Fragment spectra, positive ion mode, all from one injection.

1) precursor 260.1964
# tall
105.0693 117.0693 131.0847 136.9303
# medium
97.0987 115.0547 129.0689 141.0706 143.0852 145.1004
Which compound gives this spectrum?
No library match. Candidate ion formulas, none certain: C12H26N3O3+ (score 0.59, explains 76%); C17H26NO+ (score 0.16, explains 72%). Top candidate: [M+H]+ of C12H25N3O3. Under C12H26N3O3+: assigned ions: 145.1004 C11H13+, 143.0852 C11H11+, 141.0706 C11H9+, 131.0847 C10H11+, 129.0689 C10H9+, 117.0693 C9H9+, 115.0547 C9H7+, 105.0693 C8H9+, 97.0987 C7H13+. RT 9.9 min.

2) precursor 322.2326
# tall
105.0329 [C7H5O+] 131.0484 [C9H7O+] 276.2312 [C18H30NO+ (loss of CH2O2)] 322.2370 [C19H32NO3+ (precursor)]
# medium
107.0477 [C7H7O+] 117.0680 [C9H9+] 131.0840 [C10H11+] 143.0856 [C11H11+] 277.2354 304.2263 [C19H30NO2+ (loss of H2O)]
What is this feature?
Ion formula probably C19H32NO3+. Estimated probability 0.64. RT 9.9 min.

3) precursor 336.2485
# tall
290.2477 [C19H32NO+ (loss of CH2O2)] 336.2530 [C20H34NO3+ (precursor)]
# medium
291.2516 318.2428 [C20H32NO2+ (loss of H2O)]
# short
124.0743 128.0693 [C6H10NO2+] 190.0864 276.2320 [C18H30NO+ (loss of C2H4O2)] 308.2580 319.2462
Best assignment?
Ion formula probably C20H34NO3+. Estimated probability 0.60. RT 10.3 min.

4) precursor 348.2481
# tall
302.2477 [C20H32NO+ (loss of CH2O2)] 348.2529 [C21H34NO3+ (precursor)]
# medium
176.1057 [C11H14NO+] 222.1144 303.2505 330.2434 [C21H32NO2+ (loss of H2O)]
# short
177.1127 204.1019 [C12H14NO2+] 306.2432 [C19H32NO2+ (loss of C2H2O)] 346.3095
Which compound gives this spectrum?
Ion formula probably C21H34NO3+. Estimated probability 0.76. RT 10.4 min.

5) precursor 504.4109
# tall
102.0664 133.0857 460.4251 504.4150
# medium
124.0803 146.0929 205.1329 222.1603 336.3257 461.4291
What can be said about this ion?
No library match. Candidate ion formulas, none certain: C30H54N3O3+ (score 0.42, explains 70%). Precursor loses CO2 to 460.4251. RT 10.7 min.

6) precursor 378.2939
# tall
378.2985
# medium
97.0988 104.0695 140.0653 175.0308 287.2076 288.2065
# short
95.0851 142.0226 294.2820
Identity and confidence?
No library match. No formula scored well. Low-mass fragments fit 104.0695 C4H10NO2+, 97.0988 C7H13+. RT 13.0 min.

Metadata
Organism or sample type: Photorhabdus or Xenorhabdus
Mass spectrometer: impact
Preparation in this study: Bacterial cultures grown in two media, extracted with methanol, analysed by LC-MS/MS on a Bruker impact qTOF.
Material: bacterial culture extract
Method: Bruker impact qTOF LC-MS/MS
Extract: methanol
Dataset: PhotoXeno Thai screen
